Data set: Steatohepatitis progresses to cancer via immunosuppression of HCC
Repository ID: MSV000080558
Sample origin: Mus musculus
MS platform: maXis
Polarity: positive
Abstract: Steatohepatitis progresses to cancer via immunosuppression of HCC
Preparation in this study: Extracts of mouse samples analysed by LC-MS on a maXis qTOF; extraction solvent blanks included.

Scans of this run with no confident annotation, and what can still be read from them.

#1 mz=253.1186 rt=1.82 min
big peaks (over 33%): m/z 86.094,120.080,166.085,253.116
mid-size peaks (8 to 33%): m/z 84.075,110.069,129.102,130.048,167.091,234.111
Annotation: Tentatively Ser-phe, NC(CO)C(=O)NC(Cc1ccccc1)C(=O)O or a related isomer (C12H16N2O4, [M+H]+).

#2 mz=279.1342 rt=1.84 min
big peaks (over 33%): m/z 116.069 [C5H10NO2+],136.074 [C8H10NO+],279.134 [precursor]
mid-size peaks (8 to 33%): m/z 119.047
small peaks (up to 8%): m/z 91.050,114.053,117.071,137.078,147.042,262.107 [C14H16NO4+]
Annotation: Ion C14H19N2O4+, likely [M+H]+ of C14H18N2O4; structure open. Likely class: Carboxylic acids and derivatives. A better scan would help confirm this. Estimated probability 0.87.

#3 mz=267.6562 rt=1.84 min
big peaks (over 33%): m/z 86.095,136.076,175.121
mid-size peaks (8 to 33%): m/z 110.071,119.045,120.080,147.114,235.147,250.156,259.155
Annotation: Not annotated.

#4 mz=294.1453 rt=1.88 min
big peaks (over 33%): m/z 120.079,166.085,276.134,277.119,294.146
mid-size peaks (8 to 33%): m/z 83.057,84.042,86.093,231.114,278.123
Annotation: Precursor loses NH3 to 277.119, H2O to 276.134.

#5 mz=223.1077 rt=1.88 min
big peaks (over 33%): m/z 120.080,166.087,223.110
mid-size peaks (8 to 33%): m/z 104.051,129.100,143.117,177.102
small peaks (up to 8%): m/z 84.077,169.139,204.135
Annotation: Precursor loses CH2O2 to 177.102. Low-mass fragments fit 120.080 C8H10N+.

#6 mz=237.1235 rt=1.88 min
big peaks (over 33%): m/z 120.080 [C8H10N+],166.085 [C9H12NO2+],237.123 [precursor]
mid-size peaks (8 to 33%): m/z 191.117 [C11H15N2O+]
small peaks (up to 8%): m/z 86.094,129.105,149.059,167.090,177.103,201.120
Annotation: Ion C12H17N2O3+, likely [M+H]+ of C12H16N2O3; structure open. Likely class: Carboxylic acids and derivatives. A better scan would help confirm this. Estimated probability 0.93.
Possible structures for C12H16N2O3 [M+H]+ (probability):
- Ala-phe, CC(N)C(=O)NC(Cc1ccccc1)C(=O)O, p=0.23
- beta-Ala-Phe, NCCC(=O)NC(Cc1ccccc1)C(=O)O, p=0.05
- none of these, p=0.72

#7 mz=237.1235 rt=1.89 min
big peaks (over 33%): m/z 120.079,166.086 [C9H12NO2+],237.124 [precursor]
mid-size peaks (8 to 33%): m/z 167.089
small peaks (up to 8%): m/z 116.068,121.083,129.100,177.101,191.118 [C11H15N2O+],220.139
Annotation: Ion C12H17N2O3+, likely [M+H]+ of C12H16N2O3; structure open. Likely class: Carboxylic acids and derivatives. A better scan would help confirm this. Estimated probability 0.93.
Possible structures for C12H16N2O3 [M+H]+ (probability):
- Ala-phe, CC(N)C(=O)NC(Cc1ccccc1)C(=O)O, p=0.23
- beta-Ala-Phe, NCCC(=O)NC(Cc1ccccc1)C(=O)O, p=0.05
- none of these, p=0.72

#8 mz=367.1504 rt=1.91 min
big peaks (over 33%): m/z 146.059 [C9H8NO+],188.071,229.097 [C13H13N2O2+],349.138 [C17H21N2O6+],367.150 [precursor]
mid-size peaks (8 to 33%): m/z 144.081 [C10H10N+],156.082,331.130,332.113 [C17H18NO6+],350.146 [C17H22N2O6+•]
Annotation: [M+H]+ of C17H22N2O7; probably 1-beta-D-Glucopyranosyl-L-tryptophan, NC(Cc1cn(C2OC(CO)C(O)C(O)C2O)c2ccccc12)C(=O)O or a near isomer. Estimated probability 0.83.
Possible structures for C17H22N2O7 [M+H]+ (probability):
- Tryptophan 2-C-mannoside, NC(Cc1c(C2OC(CO)C(O)C(O)C2O)[nH]c2ccccc12)C(=O)O, p=0.30
- 1-beta-D-Glucopyranosyl-L-tryptophan, NC(Cc1cn(C2OC(CO)C(O)C(O)C2O)c2ccccc12)C(=O)O, p=0.22
- O=C(O)C1Cc2c([nH]c3ccccc23)C(C(O)C(O)C(O)C(O)CO)N1, p=0.03
- none of these, p=0.45

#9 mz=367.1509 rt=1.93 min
big peaks (over 33%): m/z 146.060 [C9H8NO+],188.070 [C11H10NO2+],229.099,349.139 [C17H21N2O6+],367.149 [precursor]
mid-size peaks (8 to 33%): m/z 144.079,156.080 [C11H10N+],218.065 [C8H12NO6+],332.113,350.142
Annotation: Ion C17H23N2O7+, likely [M+H]+ of C17H22N2O7; structure open. A better scan would help confirm this. Estimated probability 0.75.
Possible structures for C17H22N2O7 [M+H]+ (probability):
- 1-beta-D-Glucopyranosyl-L-tryptophan, NC(Cc1cn(C2OC(CO)C(O)C(O)C2O)c2ccccc12)C(=O)O, p=0.30
- none of these, p=0.70

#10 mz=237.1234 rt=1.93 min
big peaks (over 33%): m/z 166.085 [C9H12NO2+],237.123 [precursor]
mid-size peaks (8 to 33%): m/z 86.096 [C5H12N+],110.027,120.079,121.085,129.100,167.090
small peaks (up to 8%): m/z 200.106,221.102
Annotation: Ion C12H17N2O3+, likely [M+H]+ of C12H16N2O3; structure open. Likely class: Carboxylic acids and derivatives. Estimated probability 0.88.
Possible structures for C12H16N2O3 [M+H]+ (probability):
- beta-Ala-Phe, NCCC(=O)NC(Cc1ccccc1)C(=O)O, p=0.07
- Ala-phe, CC(N)C(=O)NC(Cc1ccccc1)C(=O)O, p=0.06
- none of these, p=0.87

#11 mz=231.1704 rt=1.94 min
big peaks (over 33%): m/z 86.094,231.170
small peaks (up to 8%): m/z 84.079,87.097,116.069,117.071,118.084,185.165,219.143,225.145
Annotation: Composition C11H23N2O3+; not identified further. A better scan would help confirm this.

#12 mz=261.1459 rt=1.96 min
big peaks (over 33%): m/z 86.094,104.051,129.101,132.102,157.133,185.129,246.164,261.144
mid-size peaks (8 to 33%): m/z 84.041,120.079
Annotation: Composition C11H21N2O5+; not identified further. A better scan would help confirm this.

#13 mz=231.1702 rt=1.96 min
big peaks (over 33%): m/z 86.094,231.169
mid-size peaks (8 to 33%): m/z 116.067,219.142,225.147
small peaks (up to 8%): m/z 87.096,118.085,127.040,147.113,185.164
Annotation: Composition C11H23N2O3+; not identified further. A better scan would help confirm this.

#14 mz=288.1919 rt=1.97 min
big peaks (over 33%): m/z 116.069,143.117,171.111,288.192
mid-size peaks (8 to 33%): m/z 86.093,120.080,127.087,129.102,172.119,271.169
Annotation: Tentative composition C13H26N3O4+. A better scan would help confirm this.

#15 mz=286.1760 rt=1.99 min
big peaks (over 33%): m/z 116.070 [C5H10NO2+],127.085 [C6H11N2O+],155.080,286.175 [precursor]
mid-size peaks (8 to 33%): m/z 86.094,143.117 [C7H15N2O+],171.111 [C8H15N2O2+],229.154 [C11H21N2O3+],257.249
small peaks (up to 8%): m/z 276.158
Annotation: Ion C13H24N3O4+, likely [M+H]+ of C13H23N3O4; structure open. A better scan would help confirm this. Estimated probability 0.92.

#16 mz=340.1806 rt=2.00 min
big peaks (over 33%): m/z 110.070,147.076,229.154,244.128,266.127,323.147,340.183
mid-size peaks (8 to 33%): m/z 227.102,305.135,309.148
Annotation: Not annotated.

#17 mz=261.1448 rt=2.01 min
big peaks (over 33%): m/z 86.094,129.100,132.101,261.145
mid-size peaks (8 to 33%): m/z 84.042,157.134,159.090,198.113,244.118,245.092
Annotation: Precursor loses NH3 to 244.118, C5H7NO3 to 132.101. Low-mass fragments fit 157.134 C8H17N2O+.

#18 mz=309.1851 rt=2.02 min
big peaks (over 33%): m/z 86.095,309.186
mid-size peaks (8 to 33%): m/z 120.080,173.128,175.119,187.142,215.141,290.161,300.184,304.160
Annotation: Low-mass fragments fit 173.128 C8H17N2O2+.

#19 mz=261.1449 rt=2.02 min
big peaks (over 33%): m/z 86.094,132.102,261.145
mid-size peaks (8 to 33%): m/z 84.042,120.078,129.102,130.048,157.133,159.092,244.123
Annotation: Precursor loses C5H7NO3 to 132.102, C5H8O4 to 129.102. Low-mass fragments fit 157.133 C8H17N2O+, 132.102 C6H14NO2+, 129.102 C6H13N2O+.

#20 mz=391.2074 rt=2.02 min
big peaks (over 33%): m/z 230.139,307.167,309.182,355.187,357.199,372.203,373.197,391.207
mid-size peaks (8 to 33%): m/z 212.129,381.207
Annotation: Composition C17H31N2O8+; not identified further. A better scan would help confirm this.

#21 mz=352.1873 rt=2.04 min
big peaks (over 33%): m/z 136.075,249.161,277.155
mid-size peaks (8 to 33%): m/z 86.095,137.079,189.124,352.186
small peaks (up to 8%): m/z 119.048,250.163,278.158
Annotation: Composition C17H26N3O5+; not identified further. A better scan would help confirm this.

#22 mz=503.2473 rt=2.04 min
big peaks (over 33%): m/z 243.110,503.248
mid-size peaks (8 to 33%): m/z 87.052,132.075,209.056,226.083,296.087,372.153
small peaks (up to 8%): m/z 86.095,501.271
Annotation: Not annotated.

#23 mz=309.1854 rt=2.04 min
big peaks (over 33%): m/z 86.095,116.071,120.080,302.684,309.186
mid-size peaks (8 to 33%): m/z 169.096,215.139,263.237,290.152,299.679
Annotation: Low-mass fragments fit 120.080 C8H10N+, 116.071 C5H10NO2+, 86.095 C5H12N+.

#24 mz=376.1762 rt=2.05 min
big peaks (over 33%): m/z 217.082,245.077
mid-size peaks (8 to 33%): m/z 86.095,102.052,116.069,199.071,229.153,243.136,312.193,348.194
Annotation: Low-mass fragments fit 116.069 C5H10NO2+.

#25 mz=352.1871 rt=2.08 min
big peaks (over 33%): m/z 136.075 [C8H10NO+],249.160 [C14H21N2O2+],277.154 [C15H21N2O3+],352.188 [precursor]
mid-size peaks (8 to 33%): m/z 86.094,120.078,171.111,175.091,189.122 [C8H17N2O3+],250.164
Annotation: Tentatively Tyr-Leu-Gly, CC(C)CC(NC(=O)C(N)Cc1ccc(O)cc1)C(=O)NCC(=O)O or a related isomer (C17H25N3O5, [M+H]+). Estimated probability 0.50.
Possible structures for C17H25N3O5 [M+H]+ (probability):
- Tyr-Leu-Gly, CC(C)CC(NC(=O)C(N)Cc1ccc(O)cc1)C(=O)NCC(=O)O, p=0.14
- Tyr-Ile-Gly, CCC(C)C(NC(=O)C(N)Cc1ccc(O)cc1)C(=O)NCC(=O)O, p=0.05
- none of these, p=0.81

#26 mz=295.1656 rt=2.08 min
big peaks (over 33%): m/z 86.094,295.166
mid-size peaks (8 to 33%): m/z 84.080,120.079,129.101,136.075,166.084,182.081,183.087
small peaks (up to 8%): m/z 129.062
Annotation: Composition C15H23N2O4+; not identified further. A better scan would help confirm this. Much of the strong signal is not assigned to this ion.

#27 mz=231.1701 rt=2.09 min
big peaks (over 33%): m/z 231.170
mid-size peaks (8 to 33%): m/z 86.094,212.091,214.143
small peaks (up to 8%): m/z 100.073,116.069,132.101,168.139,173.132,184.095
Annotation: Composition C11H23N2O3+; not identified further. A better scan would help confirm this.

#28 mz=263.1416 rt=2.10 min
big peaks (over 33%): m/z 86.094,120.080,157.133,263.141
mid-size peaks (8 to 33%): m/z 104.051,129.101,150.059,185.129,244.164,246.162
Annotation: Tentative composition C11H23N2O3S+. A better scan would help confirm this.

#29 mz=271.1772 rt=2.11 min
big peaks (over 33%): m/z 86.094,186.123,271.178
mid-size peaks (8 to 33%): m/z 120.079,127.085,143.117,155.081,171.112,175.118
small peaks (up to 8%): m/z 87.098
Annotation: Low-mass fragments fit 171.112 C8H15N2O2+, 155.081 C7H11N2O2+.

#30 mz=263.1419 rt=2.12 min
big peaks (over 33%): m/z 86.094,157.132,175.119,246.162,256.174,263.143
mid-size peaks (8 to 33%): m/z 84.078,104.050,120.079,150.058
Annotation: Tentative composition C11H23N2O3S+. A better scan would help confirm this. Much of the strong signal is not assigned to this ion.

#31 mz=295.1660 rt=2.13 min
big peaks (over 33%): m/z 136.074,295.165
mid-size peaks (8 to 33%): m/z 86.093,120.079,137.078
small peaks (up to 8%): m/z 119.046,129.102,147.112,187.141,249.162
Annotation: Tentative composition C15H23N2O4+. A better scan would help confirm this.

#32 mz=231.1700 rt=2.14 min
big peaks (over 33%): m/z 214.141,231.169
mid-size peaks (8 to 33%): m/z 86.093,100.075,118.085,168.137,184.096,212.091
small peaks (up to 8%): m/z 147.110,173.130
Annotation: Composition C11H23N2O3+; not identified further. A better scan would help confirm this.

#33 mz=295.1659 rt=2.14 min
big peaks (over 33%): m/z 136.075 [C8H10NO+],295.165 [precursor]
mid-size peaks (8 to 33%): m/z 120.079 [C8H10N+],166.087 [C9H12NO2+]
small peaks (up to 8%): m/z 86.094,119.048 [C8H7O+],137.080,187.143,249.162,278.142
Annotation: Composition C15H23N2O4+; not identified further. Likely class: Carboxylic acids and derivatives. A better scan would help confirm this. Estimated probability 0.96.

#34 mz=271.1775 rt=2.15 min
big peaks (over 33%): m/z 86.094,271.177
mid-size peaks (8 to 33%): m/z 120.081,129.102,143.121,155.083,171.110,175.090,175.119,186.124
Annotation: Low-mass fragments fit 129.102 C6H13N2O+, 120.081 C8H10N+.
